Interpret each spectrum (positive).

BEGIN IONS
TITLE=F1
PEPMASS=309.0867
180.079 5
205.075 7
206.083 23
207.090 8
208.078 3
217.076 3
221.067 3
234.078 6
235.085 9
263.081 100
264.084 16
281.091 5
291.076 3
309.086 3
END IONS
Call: Likely Flazin, O=C(O)c1cc2c([nH]c3ccccc32)c(-c2ccc(CO)o2)n1 (C17H12N2O4, [M+H]+). Likely class: Harmala alkaloids. (p = 0.81). Retention 243 s.
Peak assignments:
  180.079 = C13H10N+ loss of C4H3NO4
  205.075 = C14H9N2+ loss of C3H4O4
  206.083 = C14H10N2+•
  207.090 = C14H11N2+ loss of C3H2O4
  235.085 = C15H11N2O+ loss of C2H2O3
  263.081 = C16H11N2O2+ loss of CH2O2
  281.091 = C16H13N2O3+ loss of CO
  309.086 = C17H13N2O4+ precursor
Chance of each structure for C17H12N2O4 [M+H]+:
  Flazin, O=C(O)c1cc2c([nH]c3ccccc32)c(-c2ccc(CO)o2)n1 81%
  other 19%

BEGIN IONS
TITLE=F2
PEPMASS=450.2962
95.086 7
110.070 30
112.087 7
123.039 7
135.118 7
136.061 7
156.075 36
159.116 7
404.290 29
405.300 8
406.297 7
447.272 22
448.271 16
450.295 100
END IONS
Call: C24H40N3O5+; most likely C24H39N3O5 as [M+H]+. No structure assigned. Likely class: Carboxylic acids and derivatives. A better scan would help confirm this. (p = 0.80). Retention 249 s.
Peak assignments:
  95.086 = C7H11+
  110.070 = C5H8N3+
  112.087 = C5H10N3+
  123.039 = C2H7N2O4+
  156.075 = C6H10N3O2+
  159.116 = C12H15+
  404.290 = C23H38N3O3+ loss of CH2O2
  450.295 = C24H40N3O5+ precursor

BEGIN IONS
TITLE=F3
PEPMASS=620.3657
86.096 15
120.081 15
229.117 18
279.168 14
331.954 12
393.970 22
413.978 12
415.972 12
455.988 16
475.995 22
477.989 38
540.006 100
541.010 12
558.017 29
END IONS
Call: C31H50N5O8+; most likely C31H49N5O8 as [M+H]+. No structure assigned. Some main peaks are unassigned, so the spectrum may be mixed. Retention 252 s.

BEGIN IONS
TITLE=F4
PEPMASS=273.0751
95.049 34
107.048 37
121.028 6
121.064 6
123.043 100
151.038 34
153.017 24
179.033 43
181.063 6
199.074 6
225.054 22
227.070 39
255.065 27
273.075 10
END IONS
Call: Tentatively BIDD:ER0071, O=C1c2c(O)cc(O)cc2OCC1c1ccc(O)cc1 (C15H12O5, [M+H]+). Likely class: Isoflavonoids. (p = 0.52). Retention 250 s.
Peak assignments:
  95.049 = C6H7O+ loss of C9H6O4
  107.048 = C7H7O+ loss of C8H6O4
  121.028 = C7H5O2+ loss of C8H8O3
  121.064 = C8H9O+ loss of C7H4O4
  123.043 = C7H7O2+ loss of C8H6O3
  151.038 = C8H7O3+ loss of C7H6O2
  153.017 = C7H5O4+ loss of C8H8O
  179.033 = C9H7O4+ loss of C6H6O
  181.063 = C13H9O+ loss of C2H4O4
  199.074 = C13H11O2+ loss of C2H2O3
  225.054 = C14H9O3+ loss of CH4O2
  227.070 = C14H11O3+ loss of CH2O2
  255.065 = C15H11O4+ loss of H2O
  273.075 = C15H13O5+ precursor
Chance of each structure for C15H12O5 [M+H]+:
  BIDD:ER0071, O=C1c2c(O)cc(O)cc2OCC1c1ccc(O)cc1 52%
  6-Hydroxydihydrodaidzein, O=C1c2cc(O)c(O)cc2OCC1c1ccc(O)cc1 18%
  8-Hydroxydihydrodaidzein, O=C1c2ccc(O)c(O)c2OCC1c1ccc(O)cc1 5%
  7,8-dihydroxy-3-(4-hydroxyphenyl)-3,4-dihydrochromen-2-one, O=C1Oc2c(ccc(O)c2O)CC1c1ccc(O)cc1 4%
  other 21%

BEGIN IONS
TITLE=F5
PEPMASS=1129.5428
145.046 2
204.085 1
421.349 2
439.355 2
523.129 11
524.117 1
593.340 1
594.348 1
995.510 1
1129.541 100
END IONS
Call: Ion formula probably C53H86NaO24+. Retention 246 s.

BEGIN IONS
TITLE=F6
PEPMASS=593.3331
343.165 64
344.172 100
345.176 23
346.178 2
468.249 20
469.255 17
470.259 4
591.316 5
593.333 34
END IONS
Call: C33H45N4O6+; most likely C33H44N4O6 as [M+H]+. No structure assigned. Likely class: Tetrapyrroles and derivatives. (p = 0.88). Retention 247 s.
Peak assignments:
  343.165 = C19H23N2O4+
  344.172 = C22H22N3O+
  469.255 = C28H37O6+ loss of C5H8N4
  593.333 = C33H45N4O6+ precursor
Chance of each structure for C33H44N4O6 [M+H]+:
  CCC1=C(C)C(=O)NC1CC1=NC(=Cc2[nH]c(CC3NC(=O)C(CC)C3C)c(C)c2CCC(=O)O)C(CCC(=O)O)=C1C (in silico) 12%
  CCC=C(C)C(Cc1[nH]c(C=C2N=C(CC3NC(=O)C(C)=C3CC)C(C)=C2CCC(=O)O)c(CCC(=O)O)c1C)NC=O 4%
  other 84%

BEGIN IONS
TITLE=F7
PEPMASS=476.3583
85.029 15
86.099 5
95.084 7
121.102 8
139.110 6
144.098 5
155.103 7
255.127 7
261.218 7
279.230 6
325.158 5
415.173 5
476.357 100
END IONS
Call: Ion formula probably C25H50NO7+. A better scan would help confirm this. Retention 247 s.

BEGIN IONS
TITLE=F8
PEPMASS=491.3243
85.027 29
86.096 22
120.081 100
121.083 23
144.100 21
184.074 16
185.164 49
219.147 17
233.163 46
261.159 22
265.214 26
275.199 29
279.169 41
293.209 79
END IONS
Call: C26H43N4O5+; most likely C26H42N4O5 as [M+H]+. No structure assigned. Likely class: Polypeptides. (p = 0.84). Retention 242 s.
Peak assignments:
  86.096 = C5H12N+
  120.081 = C8H10N+
  144.100 = C7H14NO2+
  184.074 = C12H10NO+
  185.164 = C10H21N2O+
  233.163 = C14H21N2O+
  261.159 = C15H21N2O2+
  275.199 = C18H27O2+
  279.169 = C15H23N2O3+
  293.209 = C18H29O3+ loss of C8H14N4O2

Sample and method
Organism: Mus musculus
Instrument: maXis
Treatment: Salmonella infection
Material: feces
Time: day 11
Sex: female
Health: unhealthy (Salmonella infected)
Method: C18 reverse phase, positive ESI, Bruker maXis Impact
Extract: 50% methanol
Dataset: SEED - Mouse Fecal Samples
